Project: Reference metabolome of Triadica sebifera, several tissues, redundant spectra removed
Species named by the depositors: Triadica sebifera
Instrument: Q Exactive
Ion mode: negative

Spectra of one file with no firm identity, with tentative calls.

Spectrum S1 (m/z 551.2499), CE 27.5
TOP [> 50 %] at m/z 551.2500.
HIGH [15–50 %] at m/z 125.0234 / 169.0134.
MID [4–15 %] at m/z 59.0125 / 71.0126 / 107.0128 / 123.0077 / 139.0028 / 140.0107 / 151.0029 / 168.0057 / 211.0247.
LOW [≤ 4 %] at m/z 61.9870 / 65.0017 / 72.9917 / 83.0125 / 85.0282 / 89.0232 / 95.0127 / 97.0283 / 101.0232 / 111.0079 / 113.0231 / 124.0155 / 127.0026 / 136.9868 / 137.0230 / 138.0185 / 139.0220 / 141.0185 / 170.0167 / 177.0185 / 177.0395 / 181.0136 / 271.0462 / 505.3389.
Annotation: Tentative composition C28H39O11-. The call may need more than this one scan.

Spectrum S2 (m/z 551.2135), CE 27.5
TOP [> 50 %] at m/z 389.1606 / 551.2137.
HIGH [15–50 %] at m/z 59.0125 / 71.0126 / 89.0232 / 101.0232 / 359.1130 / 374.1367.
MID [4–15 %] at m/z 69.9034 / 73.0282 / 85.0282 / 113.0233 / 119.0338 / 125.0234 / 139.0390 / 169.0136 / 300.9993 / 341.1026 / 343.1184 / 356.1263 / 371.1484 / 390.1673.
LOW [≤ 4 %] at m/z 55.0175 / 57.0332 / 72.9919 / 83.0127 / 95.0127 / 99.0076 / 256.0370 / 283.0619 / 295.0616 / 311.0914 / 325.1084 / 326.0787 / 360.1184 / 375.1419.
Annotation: Tentative composition C27H35O12-. The call may need more than this one scan.

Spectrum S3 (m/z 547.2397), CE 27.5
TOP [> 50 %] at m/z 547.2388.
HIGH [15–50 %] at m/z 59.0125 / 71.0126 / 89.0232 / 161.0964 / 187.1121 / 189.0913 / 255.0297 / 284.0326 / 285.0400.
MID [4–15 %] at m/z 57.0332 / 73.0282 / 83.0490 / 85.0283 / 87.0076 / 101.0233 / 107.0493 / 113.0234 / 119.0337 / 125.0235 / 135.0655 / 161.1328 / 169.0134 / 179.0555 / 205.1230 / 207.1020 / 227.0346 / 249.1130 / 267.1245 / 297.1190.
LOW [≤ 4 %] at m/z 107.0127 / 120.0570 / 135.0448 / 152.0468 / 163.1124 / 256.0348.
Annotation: Low-mass fragments fit 152.0468 C6H6N3O2-, 120.0570 C6H6N3-. No confident formula. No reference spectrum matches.

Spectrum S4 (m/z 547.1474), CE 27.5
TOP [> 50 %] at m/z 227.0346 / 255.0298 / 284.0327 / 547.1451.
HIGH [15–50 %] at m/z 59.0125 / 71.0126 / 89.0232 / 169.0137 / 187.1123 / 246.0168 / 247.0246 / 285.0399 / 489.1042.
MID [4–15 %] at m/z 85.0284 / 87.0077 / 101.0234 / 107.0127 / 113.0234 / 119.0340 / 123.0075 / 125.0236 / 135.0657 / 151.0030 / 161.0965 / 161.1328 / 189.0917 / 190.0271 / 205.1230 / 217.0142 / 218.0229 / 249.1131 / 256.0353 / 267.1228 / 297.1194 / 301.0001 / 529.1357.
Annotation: C26H27O13-; most likely C26H28O13 as [M-H]-. No structure assigned. Confidence 0.78.
Peak formulas, by exact mass: 125.0236: C6H5O3-; 135.0657: C5H11O4-; 161.0965: C11H13O-; 161.1328: C12H17-; 169.0137: C7H5O5-; 187.1123: C13H15O-; 189.0917: C12H13O2-; 205.1230: C13H17O2-; 227.0346: C13H7O4-; 247.0246: C12H7O6-; 249.1131: C14H17O4-; 284.0327: C15H8O6-•; 285.0399: C15H9O6-; 489.1042: C23H21O12- loss of C3H6O; 529.1357: C26H25O12- loss of H2O; 547.1451: C26H27O13- (precursor)

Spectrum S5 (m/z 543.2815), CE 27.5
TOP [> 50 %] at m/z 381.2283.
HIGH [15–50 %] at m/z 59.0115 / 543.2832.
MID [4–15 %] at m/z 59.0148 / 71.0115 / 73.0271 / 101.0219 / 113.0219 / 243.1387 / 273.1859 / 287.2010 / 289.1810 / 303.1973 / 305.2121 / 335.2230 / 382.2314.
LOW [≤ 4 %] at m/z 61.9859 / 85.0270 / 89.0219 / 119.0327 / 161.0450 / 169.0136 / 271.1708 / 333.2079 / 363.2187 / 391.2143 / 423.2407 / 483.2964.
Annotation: C27H43O11-; most likely C27H44O11 as [M-H]-. No structure assigned. Confidence 0.84.
Peak formulas, by exact mass: 59.0148: C2H3O2-; 243.1387: C16H19O2-; 273.1859: C18H25O2-; 287.2010: C19H27O2-; 289.1810: C18H25O3-; 303.1973: C19H27O3-; 305.2121: C19H29O3-; 335.2230: C20H31O4-; 381.2283: C21H33O6-; 543.2832: C27H43O11- (precursor)

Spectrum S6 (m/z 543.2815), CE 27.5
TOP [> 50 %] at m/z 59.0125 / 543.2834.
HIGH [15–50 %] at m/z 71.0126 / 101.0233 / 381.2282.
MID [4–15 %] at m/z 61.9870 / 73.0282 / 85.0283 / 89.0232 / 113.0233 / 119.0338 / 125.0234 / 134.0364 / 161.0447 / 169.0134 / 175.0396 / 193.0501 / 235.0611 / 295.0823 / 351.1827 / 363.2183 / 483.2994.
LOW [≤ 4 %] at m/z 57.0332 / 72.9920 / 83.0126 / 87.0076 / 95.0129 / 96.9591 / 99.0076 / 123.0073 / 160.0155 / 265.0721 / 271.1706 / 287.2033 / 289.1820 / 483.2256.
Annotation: Tentative composition C27H43O11-. The call may need more than this one scan.

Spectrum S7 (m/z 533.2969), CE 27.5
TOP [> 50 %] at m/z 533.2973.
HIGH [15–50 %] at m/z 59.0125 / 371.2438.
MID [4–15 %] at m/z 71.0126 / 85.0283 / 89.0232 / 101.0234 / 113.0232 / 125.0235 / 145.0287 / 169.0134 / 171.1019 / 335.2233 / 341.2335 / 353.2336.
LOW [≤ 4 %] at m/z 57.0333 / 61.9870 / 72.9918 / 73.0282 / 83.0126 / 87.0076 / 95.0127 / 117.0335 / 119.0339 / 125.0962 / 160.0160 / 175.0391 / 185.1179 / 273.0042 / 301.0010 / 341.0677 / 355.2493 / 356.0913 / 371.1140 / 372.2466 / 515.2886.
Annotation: Neutral losses: C6H10O5 to 371.2438, C6H12O6 to 353.2336. Candidate ion formulas, none certain: C27H41N4O7- (score 0.09, explains 86%). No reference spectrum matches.

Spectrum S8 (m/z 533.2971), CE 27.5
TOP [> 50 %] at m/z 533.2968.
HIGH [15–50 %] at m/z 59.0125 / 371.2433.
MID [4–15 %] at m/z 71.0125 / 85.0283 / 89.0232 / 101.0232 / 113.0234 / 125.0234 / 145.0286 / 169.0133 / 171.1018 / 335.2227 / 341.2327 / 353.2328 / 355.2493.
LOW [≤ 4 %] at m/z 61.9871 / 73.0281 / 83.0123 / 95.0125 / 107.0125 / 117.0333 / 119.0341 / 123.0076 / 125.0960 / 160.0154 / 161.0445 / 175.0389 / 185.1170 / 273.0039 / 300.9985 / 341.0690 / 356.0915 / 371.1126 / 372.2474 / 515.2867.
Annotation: Neutral losses: H2O to 515.2867. Candidate ion formulas, none certain: C27H41N4O7- (score 0.12, explains 86%). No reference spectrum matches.
